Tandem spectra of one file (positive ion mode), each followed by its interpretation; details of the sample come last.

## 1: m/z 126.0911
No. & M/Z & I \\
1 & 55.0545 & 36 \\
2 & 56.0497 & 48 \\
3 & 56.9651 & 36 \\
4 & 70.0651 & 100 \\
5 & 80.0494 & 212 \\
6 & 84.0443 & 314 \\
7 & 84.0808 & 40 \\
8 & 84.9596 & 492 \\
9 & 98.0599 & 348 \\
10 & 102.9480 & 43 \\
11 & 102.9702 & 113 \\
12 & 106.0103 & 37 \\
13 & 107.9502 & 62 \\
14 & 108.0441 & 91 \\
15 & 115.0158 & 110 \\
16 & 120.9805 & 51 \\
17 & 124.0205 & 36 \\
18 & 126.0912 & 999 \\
Tentative composition C7H12NO+. Eluted at 179 s.
Assigned peaks: m/z 126.0912 C7H12NO+ precursor; m/z 98.0599 C5H8NO+ (loss of C2H4); m/z 84.0808 C5H10N+ (loss of C2H2O); m/z 84.0443 C4H6NO+ (loss of C3H6); m/z 80.0494 C5H6N+ (loss of C2H6O); m/z 70.0651 C4H8N+ (loss of C3H4O); m/z 56.0497 C3H6N+ (loss of C4H6O); m/z 55.0545 C4H7+ (loss of C3H5NO)

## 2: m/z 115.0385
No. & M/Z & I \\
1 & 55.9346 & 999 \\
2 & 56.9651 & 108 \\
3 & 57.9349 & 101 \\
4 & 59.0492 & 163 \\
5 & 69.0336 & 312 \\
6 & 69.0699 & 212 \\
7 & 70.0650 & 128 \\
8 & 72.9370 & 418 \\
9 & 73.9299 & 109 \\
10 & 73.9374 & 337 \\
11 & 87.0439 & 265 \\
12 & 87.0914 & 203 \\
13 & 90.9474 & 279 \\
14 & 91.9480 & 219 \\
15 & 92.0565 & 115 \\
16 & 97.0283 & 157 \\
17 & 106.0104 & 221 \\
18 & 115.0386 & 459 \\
Precursor loses H2O to 97.0283, CO to 87.0439, CH2O2 to 69.0336. By mass alone: 97.0283 C5H5O2+, 87.0439 C4H7O2+, 69.0336 C4H5O+, 59.0492 C3H7O+. Eluted at 179 s.

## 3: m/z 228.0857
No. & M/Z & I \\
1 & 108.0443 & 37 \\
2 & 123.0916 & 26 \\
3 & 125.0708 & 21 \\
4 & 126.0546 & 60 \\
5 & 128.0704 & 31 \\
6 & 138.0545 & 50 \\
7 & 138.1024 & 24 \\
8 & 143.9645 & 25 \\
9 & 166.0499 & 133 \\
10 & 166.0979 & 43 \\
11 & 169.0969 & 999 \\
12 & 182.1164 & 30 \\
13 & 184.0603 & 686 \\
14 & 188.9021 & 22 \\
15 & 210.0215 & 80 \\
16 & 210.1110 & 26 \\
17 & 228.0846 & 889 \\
By mass alone: 138.0545 C7H8NO2+, 126.0546 C6H8NO2+. Eluted at 179 s.

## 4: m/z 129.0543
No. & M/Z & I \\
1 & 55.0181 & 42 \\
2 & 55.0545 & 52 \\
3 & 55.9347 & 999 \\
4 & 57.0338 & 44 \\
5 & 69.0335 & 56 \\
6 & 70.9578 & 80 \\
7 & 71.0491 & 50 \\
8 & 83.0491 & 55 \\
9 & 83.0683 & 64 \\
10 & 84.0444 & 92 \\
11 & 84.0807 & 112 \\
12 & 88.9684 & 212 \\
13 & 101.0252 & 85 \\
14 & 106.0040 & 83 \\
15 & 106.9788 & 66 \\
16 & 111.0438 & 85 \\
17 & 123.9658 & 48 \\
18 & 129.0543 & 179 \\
By mass alone: 111.0438 C6H7O2+, 84.0444 C4H6NO+, 83.0491 C5H7O+, 69.0335 C4H5O+, 55.0545 C4H7+. Eluted at 180 s.

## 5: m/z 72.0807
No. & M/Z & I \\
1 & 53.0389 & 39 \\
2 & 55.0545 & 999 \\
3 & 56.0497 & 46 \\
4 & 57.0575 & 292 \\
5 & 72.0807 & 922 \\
Ion formula C4H10N+; adduct and structure open. Eluted at 182 s.
Assigned peaks: m/z 72.0807 C4H10N+ precursor; m/z 56.0497 C3H6N+ (loss of CH4); m/z 55.0545 C4H7+ (loss of NH3)

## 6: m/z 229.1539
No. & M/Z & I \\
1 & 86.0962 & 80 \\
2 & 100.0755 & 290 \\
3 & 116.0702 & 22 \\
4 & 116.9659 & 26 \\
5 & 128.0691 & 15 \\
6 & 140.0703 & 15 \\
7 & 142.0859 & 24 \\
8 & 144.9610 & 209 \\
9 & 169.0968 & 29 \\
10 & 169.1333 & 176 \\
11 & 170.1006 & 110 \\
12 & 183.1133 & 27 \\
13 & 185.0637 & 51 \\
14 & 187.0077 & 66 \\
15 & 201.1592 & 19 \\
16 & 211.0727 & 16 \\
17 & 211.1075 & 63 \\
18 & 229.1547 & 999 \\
Tentative composition C11H21N2O3+. A better scan would help confirm this. Eluted at 182 s.
Ranked candidates: Tmap, CC(C(=O)N1CCCC1C(=O)[O-])[N+](C)(C)C as [M]+: 0.07; C[N+](C)(C)CC(=O)N1CCCC1CC(=O)O as [M]+ (in silico): 0.05; something else: 0.88
Assigned peaks: m/z 229.1547 C11H21N2O3+ precursor; m/z 201.1592 C10H21N2O2+ (loss of CO); m/z 183.1133 C9H15N2O2+ (loss of C2H6O); m/z 169.1333 C9H17N2O+ (loss of C2H4O2); m/z 169.0968 C8H13N2O2+ (loss of C3H8O); m/z 142.0859 C7H12NO2+ (loss of C4H9NO); m/z 140.0703 C7H10NO2+ (loss of C4H11NO); m/z 116.0702 C5H10NO2+; m/z 100.0755 C5H10NO+; m/z 86.0962 C5H12N+

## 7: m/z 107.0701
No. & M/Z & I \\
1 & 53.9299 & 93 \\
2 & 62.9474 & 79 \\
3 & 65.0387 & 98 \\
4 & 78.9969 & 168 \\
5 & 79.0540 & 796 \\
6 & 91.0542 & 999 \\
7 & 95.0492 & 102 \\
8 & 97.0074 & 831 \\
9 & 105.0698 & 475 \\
Ion C4H11O3+, likely [M+H]+ of C4H10O3; structure open. Some main peaks are unassigned, so the spectrum may be mixed. Eluted at 184 s.

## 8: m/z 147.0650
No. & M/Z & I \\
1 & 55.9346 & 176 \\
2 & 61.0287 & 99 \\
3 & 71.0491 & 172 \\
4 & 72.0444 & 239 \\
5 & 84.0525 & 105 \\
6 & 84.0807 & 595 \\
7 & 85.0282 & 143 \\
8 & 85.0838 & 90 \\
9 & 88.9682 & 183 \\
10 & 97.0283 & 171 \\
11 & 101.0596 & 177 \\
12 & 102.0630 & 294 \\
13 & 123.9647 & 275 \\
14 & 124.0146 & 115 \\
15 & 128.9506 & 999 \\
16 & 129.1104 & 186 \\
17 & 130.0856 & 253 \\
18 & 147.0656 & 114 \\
Precursor loses CH2O2 to 101.0596. By mass alone: 101.0596 C5H9O2+, 85.0282 C4H5O2+, 84.0807 C5H10N+, 72.0444 C3H6NO+, 71.0491 C4H7O+, 61.0287 C2H5O2+. Eluted at 185 s.

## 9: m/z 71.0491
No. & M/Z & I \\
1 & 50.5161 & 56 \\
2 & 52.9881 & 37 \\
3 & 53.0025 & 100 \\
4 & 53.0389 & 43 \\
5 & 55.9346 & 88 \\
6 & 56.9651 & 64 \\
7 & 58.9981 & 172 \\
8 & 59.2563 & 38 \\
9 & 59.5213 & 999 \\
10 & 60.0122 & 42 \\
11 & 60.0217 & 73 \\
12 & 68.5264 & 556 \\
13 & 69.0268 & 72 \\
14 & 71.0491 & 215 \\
Tentative composition C4H7O+. A better scan would help confirm this. Some main peaks are unassigned, so the spectrum may be mixed. Eluted at 185 s.

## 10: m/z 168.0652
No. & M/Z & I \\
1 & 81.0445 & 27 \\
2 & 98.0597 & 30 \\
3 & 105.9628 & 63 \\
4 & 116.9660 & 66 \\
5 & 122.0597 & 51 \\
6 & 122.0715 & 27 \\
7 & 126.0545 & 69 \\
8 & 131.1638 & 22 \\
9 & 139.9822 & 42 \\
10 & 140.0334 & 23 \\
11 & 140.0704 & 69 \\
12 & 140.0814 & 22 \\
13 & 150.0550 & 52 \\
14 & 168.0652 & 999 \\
Ion C8H10NO3+, likely [M+H]+ of C8H9NO3; structure open. Eluted at 186 s.
Assigned peaks: m/z 168.0652 C8H10NO3+ precursor; m/z 150.0550 C8H8NO2+ (loss of H2O); m/z 140.0704 C7H10NO2+ (loss of CO); m/z 140.0334 C6H6NO3+ (loss of C2H4); m/z 126.0545 C6H8NO2+ (loss of C2H2O); m/z 122.0597 C7H8NO+ (loss of CH2O2); m/z 98.0597 C5H8NO+ (loss of C3H2O2)

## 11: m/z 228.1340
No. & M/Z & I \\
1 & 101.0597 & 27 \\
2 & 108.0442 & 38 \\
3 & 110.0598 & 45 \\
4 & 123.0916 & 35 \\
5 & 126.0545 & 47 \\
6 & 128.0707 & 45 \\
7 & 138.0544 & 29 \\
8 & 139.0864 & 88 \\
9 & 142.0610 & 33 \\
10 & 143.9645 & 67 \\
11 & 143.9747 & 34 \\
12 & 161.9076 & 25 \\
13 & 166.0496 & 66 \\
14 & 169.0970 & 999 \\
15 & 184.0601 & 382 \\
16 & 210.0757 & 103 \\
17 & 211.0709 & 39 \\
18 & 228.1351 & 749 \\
Tentative composition C10H18N3O3+. Another ion of the same compound would help confirm this. Eluted at 186 s.
Assigned peaks: m/z 228.1351 C10H18N3O3+ precursor; m/z 169.0970 C8H13N2O2+ (loss of C2H5NO); m/z 139.0864 C7H11N2O+ (loss of C3H7NO2); m/z 128.0707 C6H10NO2+; m/z 126.0545 C6H8NO2+; m/z 110.0598 C6H8NO+

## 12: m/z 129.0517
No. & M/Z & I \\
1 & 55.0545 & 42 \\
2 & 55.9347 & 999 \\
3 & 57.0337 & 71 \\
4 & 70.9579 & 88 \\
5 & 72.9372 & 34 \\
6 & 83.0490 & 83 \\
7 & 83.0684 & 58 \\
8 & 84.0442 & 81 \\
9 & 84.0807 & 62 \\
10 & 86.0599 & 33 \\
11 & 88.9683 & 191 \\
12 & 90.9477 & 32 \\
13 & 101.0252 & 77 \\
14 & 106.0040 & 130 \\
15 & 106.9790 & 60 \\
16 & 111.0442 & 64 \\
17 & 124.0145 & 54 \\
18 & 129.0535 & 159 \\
Ion formula C4H10NaO3+; adduct and structure open. Another ion of the same compound would help confirm this. Eluted at 187 s.

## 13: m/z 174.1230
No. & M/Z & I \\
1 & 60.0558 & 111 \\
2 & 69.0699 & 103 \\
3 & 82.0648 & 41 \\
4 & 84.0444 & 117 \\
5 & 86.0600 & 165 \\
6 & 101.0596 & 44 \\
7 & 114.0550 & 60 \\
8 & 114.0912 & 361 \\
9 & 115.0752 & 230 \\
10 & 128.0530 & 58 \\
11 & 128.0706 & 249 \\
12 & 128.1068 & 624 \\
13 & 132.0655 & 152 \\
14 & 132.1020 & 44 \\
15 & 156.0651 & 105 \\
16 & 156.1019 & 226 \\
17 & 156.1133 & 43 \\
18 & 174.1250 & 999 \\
Candidate ion formulas, none certain: C7H16N3O2+ 0.67. If right, neutral C7H15N3O2, [M+H]+. Under C7H16N3O2+: fragment formulas: 156.1133 C7H14N3O+, 132.1020 C6H14NO2+, 128.0706 C6H10NO2+, 115.0752 C6H11O2+, 114.0912 C6H12NO+, 114.0550 C5H8NO2+, 101.0596 C5H9O2+, 86.0600 C4H8NO+, 84.0444 C4H6NO+, 82.0648 C5H8N+, 69.0699 C5H9+. Eluted at 187 s.

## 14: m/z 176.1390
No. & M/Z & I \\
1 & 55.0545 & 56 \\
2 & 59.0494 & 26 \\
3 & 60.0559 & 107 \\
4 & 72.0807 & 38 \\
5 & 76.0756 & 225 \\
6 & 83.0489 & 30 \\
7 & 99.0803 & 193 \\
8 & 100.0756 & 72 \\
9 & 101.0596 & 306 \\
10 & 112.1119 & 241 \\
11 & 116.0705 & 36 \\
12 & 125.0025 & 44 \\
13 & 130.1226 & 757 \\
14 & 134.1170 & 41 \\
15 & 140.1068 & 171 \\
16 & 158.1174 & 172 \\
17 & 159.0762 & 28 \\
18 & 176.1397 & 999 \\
Ion C7H18N3O2+, likely [M+H]+ of C7H17N3O2; structure open. Eluted at 188 s.

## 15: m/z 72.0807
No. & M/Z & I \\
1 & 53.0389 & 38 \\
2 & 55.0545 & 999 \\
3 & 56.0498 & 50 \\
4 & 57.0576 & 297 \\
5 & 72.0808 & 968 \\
Ion formula C4H10N+; adduct and structure open. Eluted at 188 s.
Assigned peaks: m/z 72.0808 C4H10N+ precursor; m/z 56.0498 C3H6N+ (loss of CH4); m/z 55.0545 C4H7+ (loss of NH3)

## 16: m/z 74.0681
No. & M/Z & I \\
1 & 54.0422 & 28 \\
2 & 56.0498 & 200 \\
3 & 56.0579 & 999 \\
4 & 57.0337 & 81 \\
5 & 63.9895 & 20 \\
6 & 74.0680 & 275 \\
Ion formula C4H9O+; adduct and structure open. The selected precursor is its M+1 isotope peak. Eluted at 189 s.

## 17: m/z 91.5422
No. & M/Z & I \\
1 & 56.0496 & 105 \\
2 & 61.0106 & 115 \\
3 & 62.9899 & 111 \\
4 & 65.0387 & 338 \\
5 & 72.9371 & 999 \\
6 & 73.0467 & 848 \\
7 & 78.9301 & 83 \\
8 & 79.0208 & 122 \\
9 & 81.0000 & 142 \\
Not annotated. Eluted at 191 s.

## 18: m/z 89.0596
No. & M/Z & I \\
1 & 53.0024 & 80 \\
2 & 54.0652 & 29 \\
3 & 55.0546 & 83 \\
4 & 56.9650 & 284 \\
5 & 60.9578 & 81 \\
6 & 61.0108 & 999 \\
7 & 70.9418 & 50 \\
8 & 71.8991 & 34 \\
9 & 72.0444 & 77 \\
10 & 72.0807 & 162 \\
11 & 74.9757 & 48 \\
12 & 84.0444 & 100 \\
Tentative composition C4H9O2+. A better scan would help confirm this. Some main peaks are unassigned, so the spectrum may be mixed. Eluted at 194 s.

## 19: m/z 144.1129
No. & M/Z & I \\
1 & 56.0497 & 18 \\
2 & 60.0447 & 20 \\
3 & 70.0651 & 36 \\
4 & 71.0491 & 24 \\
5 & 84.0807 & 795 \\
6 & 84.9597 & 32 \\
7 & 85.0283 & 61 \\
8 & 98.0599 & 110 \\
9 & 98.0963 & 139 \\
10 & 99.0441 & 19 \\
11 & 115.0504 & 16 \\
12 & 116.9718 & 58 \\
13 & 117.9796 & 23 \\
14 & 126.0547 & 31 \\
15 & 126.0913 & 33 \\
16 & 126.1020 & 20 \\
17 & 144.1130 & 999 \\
Ion C6H14N3O+, likely [M+H]+ of C6H13N3O; structure open. Eluted at 194 s.
Assigned peaks: m/z 144.1130 C6H14N3O+ precursor; m/z 98.0599 C5H8NO+ (loss of CH6N2); m/z 84.0807 C5H10N+ (loss of CH4N2O); m/z 70.0651 C4H8N+ (loss of C2H6N2O)

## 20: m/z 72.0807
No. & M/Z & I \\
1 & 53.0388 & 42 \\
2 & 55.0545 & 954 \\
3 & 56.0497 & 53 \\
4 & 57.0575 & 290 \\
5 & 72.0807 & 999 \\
Ion formula C4H10N+; adduct and structure open. Eluted at 194 s.
Assigned peaks: m/z 72.0807 C4H10N+ precursor; m/z 56.0497 C3H6N+ (loss of CH4); m/z 55.0545 C4H7+ (loss of NH3)

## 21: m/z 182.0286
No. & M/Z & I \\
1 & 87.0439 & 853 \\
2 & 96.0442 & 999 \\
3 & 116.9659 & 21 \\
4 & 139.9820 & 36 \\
Reads as inorganic or metal-containing ion. A better scan would help confirm this. Eluted at 196 s.

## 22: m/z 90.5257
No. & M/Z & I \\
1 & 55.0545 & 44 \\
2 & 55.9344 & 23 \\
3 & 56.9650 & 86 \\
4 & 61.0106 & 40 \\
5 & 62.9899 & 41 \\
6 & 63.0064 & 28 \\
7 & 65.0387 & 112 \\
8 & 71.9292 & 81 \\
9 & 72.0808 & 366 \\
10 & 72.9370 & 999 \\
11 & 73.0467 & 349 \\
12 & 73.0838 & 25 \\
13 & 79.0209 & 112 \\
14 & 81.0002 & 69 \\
Not annotated. Eluted at 197 s.

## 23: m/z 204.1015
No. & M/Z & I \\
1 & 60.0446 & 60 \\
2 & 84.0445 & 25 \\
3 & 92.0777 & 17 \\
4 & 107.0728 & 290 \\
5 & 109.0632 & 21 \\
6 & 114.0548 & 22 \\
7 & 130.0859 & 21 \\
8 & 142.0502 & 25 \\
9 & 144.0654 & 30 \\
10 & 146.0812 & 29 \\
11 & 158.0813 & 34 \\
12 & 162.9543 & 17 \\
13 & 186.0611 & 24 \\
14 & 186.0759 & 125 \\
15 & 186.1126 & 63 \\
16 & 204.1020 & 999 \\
By mass alone: 84.0445 C4H6NO+, 60.0446 C2H6NO+. Eluted at 197 s.

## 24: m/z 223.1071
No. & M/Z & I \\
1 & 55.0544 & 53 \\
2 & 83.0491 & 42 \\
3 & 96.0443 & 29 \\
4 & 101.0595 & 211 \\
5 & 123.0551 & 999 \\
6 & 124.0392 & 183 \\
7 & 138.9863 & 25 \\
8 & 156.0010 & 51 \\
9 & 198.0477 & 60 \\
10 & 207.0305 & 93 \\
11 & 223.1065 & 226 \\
[M]+ of C11H15N2O3; a weak lead is 5-(3-carbamoylpyridin-1-ium-1-yl)pentanoic acid, NC(=O)c1ccc[n+](CCCCC(=O)O)c1 or something close to it. Eluted at 198 s.
Ranked candidates for C11H15N2O3 [M]+: 5-(3-carbamoylpyridin-1-ium-1-yl)pentanoic acid, NC(=O)c1ccc[n+](CCCCC(=O)O)c1: 0.31; 5-(4-carbamoylpyridin-1-ium-1-yl)pentanoic acid, NC(=O)c1cc[n+](CCCCC(=O)O)cc1: 0.12; something else: 0.57
Assigned peaks: m/z 223.1065 C11H15N2O3+ precursor; m/z 124.0392 C6H6NO2+ (loss of C5H9NO); m/z 123.0551 C6H7N2O+; m/z 101.0595 C5H9O2+; m/z 83.0491 C5H7O+; m/z 55.0544 C4H7+

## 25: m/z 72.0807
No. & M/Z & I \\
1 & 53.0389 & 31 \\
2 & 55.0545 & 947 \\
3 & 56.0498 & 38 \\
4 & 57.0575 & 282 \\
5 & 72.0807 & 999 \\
Ion formula C4H10N+; adduct and structure open. Eluted at 201 s.
Assigned peaks: m/z 72.0807 C4H10N+ precursor; m/z 56.0498 C3H6N+ (loss of CH4); m/z 55.0545 C4H7+ (loss of NH3)

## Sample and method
Organism or sample type: Homo sapiens
Treatment: vegan diet
Extract: wet
Material: stool
Method: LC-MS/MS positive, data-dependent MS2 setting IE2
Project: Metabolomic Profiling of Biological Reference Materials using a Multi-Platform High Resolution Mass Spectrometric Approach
